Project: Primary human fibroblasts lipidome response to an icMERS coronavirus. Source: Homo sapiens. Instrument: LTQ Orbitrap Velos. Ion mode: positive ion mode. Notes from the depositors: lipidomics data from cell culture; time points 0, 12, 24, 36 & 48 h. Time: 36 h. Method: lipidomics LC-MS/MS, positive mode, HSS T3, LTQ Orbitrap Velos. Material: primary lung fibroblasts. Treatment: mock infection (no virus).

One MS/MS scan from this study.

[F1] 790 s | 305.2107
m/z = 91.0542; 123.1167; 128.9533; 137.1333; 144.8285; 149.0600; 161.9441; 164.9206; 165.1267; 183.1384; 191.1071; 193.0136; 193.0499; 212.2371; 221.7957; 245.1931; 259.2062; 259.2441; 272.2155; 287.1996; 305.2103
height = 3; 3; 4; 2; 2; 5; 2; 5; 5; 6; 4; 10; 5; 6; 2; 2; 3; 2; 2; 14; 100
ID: C19H29O3+; most likely C19H28O3 as [M+H]+. No structure assigned. Estimated probability 0.79.
Chance of each structure for C19H28O3 [M+H]+: 11-Ketoandrosterone, CC12CC(=O)C3C(CCC4CC(O)CCC43C)C1CCC2=O: 20% | CC(=O)C1=C(O)CC2C1(C)CCC1C(C)(C)C(=O)CCC12C: 8% | none of these: 72%
Peak assignments: 305.2103 = precursor | 287.1996 = C19H27O2+ | 259.2062 = C18H27O+ | 191.1071 = C12H15O2+ | 183.1384 = C11H19O2+ | 165.1267 = C11H17O+ | 149.0600 = C9H9O2+ | 137.1333 = C10H17+ | 123.1167 = C9H15+ | 91.0542 = C7H7+
